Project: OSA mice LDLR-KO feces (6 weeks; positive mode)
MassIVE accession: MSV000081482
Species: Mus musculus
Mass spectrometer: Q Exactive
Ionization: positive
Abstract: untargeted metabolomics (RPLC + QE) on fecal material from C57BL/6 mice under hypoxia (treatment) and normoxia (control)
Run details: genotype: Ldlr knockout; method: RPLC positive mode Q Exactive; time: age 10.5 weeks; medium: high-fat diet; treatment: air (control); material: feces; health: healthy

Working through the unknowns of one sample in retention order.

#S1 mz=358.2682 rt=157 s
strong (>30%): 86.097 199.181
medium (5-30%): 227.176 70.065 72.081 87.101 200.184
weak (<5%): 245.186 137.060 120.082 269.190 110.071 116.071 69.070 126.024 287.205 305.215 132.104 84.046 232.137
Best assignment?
Likely formula C18H35N3O4 ([M+H]+, ion C18H36N3O4+).
Peak assignments: 70.065 C4H8N+; 72.081 C4H10N+; 86.097 C5H12N+; 137.060 C8H9O2+; 199.181 C11H23N2O+ (loss of C7H13NO3); 227.176 C12H23N2O2+ (loss of C6H13NO2); 245.186 C12H25N2O3+ (loss of C6H11NO)
Possible structures for C18H35N3O4 [M+H]+ (probability): Leu-leu-leu, CC(C)CC(N)C(=O)NC(CC(C)C)C(=O)NC(CC(C)C)C(=O)O, p=0.15; Ile-Ile-Ile, CCC(C)C(N)C(=O)NC(C(=O)NC(C(=O)O)C(C)CC)C(C)CC, p=0.04; not listed, p=0.81

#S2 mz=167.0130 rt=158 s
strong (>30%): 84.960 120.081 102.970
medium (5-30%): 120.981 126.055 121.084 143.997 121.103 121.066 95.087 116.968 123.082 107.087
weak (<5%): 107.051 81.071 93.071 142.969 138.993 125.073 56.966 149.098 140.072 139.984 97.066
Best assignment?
Likely inorganic or metal-containing ion. This scan alone may not settle the call.

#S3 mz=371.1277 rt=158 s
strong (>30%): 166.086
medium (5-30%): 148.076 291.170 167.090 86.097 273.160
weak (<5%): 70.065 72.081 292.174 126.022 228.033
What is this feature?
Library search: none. Tentative formulas, best first: C16H23N2O6S+ 0.17. Mass differences fit SO3 to 291.170. Small ions: 86.097 C5H12N+.

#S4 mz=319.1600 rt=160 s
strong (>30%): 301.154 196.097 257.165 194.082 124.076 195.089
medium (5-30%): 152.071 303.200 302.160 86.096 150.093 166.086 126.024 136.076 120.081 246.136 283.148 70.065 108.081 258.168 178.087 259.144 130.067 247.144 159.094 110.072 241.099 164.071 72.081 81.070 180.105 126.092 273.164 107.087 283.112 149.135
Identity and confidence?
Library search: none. No confident formula. Small ions: 126.092 C7H12NO+, 120.081 C8H10N+, 108.081 C7H10N+, 86.096 C5H12N+, 81.070 C6H9+, 72.081 C4H10N+, 70.065 C4H8N+.

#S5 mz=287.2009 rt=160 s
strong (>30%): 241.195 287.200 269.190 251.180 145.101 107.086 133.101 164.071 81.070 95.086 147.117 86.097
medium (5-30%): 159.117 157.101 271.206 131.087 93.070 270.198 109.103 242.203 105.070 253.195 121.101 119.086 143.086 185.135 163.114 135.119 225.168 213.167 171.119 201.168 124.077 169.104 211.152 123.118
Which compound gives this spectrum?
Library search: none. No confident formula. Mass differences fit H2O to 269.190, 2 H2O to 251.180, CH2O2 to 241.195. Small ions: 159.117 C12H15+, 157.101 C12H13+, 147.117 C11H15+, 145.101 C11H13+, 143.086 C11H11+, 133.101 C10H13+, 121.101 C9H13+, 119.086 C9H11+, 107.086 C8H11+, 105.070 C8H9+, 95.086 C7H11+, 93.070 C7H9+, 86.097 C5H12N+, 81.070 C6H9+.

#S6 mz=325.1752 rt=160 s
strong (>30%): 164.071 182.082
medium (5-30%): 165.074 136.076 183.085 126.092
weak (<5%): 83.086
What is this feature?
Best ion formula, uncertain: C16H25N2O5+. The call may need more than this one scan.
Peak assignments: 126.092 C7H12NO+ (loss of C9H13NO4); 136.076 C8H10NO+ (loss of C8H15NO4); 164.071 C9H10NO2+ (loss of C7H15NO3); 182.082 C9H12NO3+ (loss of C7H13NO2)

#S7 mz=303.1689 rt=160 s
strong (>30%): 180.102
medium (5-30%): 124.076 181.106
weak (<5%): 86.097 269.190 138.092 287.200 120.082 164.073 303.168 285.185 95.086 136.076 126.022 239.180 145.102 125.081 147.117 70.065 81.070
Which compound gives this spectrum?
Best ion formula, uncertain: C17H23N2O3+.
Peak assignments: 86.097 C5H12N+; 124.076 C7H10NO+ (loss of C10H13NO2); 180.102 C10H14NO2+ (loss of C7H9NO); 303.168 C17H23N2O3+ (precursor)

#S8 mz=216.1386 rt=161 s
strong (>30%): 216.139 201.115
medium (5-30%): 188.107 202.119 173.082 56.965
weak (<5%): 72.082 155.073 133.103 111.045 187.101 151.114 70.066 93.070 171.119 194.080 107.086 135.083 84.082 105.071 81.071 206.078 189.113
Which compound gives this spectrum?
Likely formula C14H17NO ([M+H]+, ion C14H18NO+).
Peak assignments: 72.082 C4H10N+ (loss of C10H8O); 188.107 C12H14NO+ (loss of C2H4); 201.115 C13H15NO+•; 216.139 C14H18NO+ (precursor)
Possible structures for C14H17NO [M+H]+ (probability): 6-methoxy-4a-methyl-1,2,3,4-tetrahydrocarbazole, COc1ccc2c(c1)C1(C)CCCCC1=N2, p=0.06; 7-methoxy-9-methyl-1,2,3,4-tetrahydrocarbazole, COc1ccc2c3c(n(C)c2c1)CCCC3, p=0.05; 8-methoxy-5-methyl-2,3,4,9-tetrahydro-1H-carbazole, COc1ccc(C)c2c3c([nH]c12)CCCC3, p=0.05; COc1cc2c3c(c1)c(C)c(C)n3CCC2, p=0.04; 8-methoxy-9-methyl-1,2,3,4-tetrahydrocarbazole, COc1cccc2c3c(n(C)c12)CCCC3, p=0.04; not listed, p=0.76

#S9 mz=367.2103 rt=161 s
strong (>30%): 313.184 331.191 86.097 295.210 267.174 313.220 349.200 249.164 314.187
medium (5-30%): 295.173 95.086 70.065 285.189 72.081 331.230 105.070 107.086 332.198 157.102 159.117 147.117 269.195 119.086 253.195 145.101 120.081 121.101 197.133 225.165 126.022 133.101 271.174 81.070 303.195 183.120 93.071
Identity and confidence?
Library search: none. No confident formula. Mass differences fit H2O to 349.200, 2 H2O to 331.191, CH2O2 + H2O to 303.195. Small ions: 159.117 C12H15+, 157.102 C12H13+, 147.117 C11H15+, 145.101 C11H13+, 133.101 C10H13+, 121.101 C9H13+, 120.081 C8H10N+, 119.086 C9H11+, 107.086 C8H11+, 105.070 C8H9+, 95.086 C7H11+, 93.071 C7H9+, 86.097 C5H12N+, 81.070 C6H9+, 72.081 C4H10N+, 70.065 C4H8N+.

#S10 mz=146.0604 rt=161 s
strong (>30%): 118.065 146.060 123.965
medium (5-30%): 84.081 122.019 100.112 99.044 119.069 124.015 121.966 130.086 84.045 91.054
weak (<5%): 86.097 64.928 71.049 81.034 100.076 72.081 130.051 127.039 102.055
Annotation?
Composition C9H8NO+; not identified further.

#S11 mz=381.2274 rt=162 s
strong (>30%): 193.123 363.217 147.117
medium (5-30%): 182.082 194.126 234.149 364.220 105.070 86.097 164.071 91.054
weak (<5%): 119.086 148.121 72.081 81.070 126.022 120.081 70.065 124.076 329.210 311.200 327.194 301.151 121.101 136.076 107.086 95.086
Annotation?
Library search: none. No confident formula. Mass differences fit H2O to 363.217. Small ions: 147.117 C11H15+, 105.070 C8H9+, 91.054 C7H7+, 86.097 C5H12N+.

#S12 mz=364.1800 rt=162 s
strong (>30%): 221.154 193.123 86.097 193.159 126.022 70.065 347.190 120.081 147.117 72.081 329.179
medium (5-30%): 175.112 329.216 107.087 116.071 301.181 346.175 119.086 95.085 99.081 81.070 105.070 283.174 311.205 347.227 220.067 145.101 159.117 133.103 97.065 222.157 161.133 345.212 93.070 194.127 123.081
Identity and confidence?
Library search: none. No confident formula. Small ions: 161.133 C12H17+, 159.117 C12H15+, 147.117 C11H15+, 145.101 C11H13+, 120.081 C8H10N+, 119.086 C9H11+, 116.071 C5H10NO2+, 107.087 C8H11+, 105.070 C8H9+, 95.085 C7H11+, 93.070 C7H9+, 86.097 C5H12N+, 81.070 C6H9+, 72.081 C4H10N+, 70.065 C4H8N+.

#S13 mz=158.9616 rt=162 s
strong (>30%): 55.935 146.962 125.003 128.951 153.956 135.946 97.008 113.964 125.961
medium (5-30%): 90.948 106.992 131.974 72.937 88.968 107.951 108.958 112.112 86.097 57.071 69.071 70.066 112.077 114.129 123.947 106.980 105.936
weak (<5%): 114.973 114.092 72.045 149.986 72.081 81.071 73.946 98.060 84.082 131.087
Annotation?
Likely inorganic or metal-containing ion.

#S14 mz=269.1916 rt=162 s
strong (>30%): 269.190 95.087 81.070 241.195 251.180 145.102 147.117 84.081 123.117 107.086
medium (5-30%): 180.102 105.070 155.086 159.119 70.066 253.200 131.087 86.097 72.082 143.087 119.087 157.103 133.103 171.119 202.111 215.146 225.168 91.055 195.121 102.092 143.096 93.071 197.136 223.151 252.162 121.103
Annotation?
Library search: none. No confident formula. Mass differences fit H2O to 251.180. Small ions: 155.086 C12H11+, 147.117 C11H15+, 145.102 C11H13+, 123.117 C9H15+, 107.086 C8H11+, 105.070 C8H9+, 95.087 C7H11+, 93.071 C7H9+, 91.055 C7H7+, 81.070 C6H9+.

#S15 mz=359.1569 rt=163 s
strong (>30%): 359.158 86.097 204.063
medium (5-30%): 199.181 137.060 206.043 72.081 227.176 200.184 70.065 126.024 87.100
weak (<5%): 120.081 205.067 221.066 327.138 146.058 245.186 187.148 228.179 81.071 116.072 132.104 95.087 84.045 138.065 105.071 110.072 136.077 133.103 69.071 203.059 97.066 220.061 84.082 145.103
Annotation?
Likely formula C17H24N2O5 ([M+Na]+, ion C17H24N2NaO5+).
Peak assignments: 70.065 C4H8N+; 72.081 C4H10N+; 86.097 C5H12N+; 120.081 C8H10N+; 137.060 C8H9O2+; 146.058 C7H9NNaO+; 187.148 C14H19+ (loss of C3H5N2NaO5); 204.063 C9H11NNaO3+ (loss of C8H13NO2); 206.043 C8H9NNaO4+ (loss of C9H15NO); 359.158 C17H24N2NaO5+ (precursor)

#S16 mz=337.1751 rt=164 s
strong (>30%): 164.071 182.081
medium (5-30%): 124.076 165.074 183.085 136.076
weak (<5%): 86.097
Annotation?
Likely formula C17H24N2O5 ([M+H]+, ion C17H25N2O5+). This ion alone may not settle the call.
Peak assignments: 86.097 C5H12N+; 124.076 C7H10NO+; 136.076 C8H10NO+; 164.071 C9H10NO2+ (loss of C8H15NO3); 182.081 C9H12NO3+ (loss of C8H13NO2)
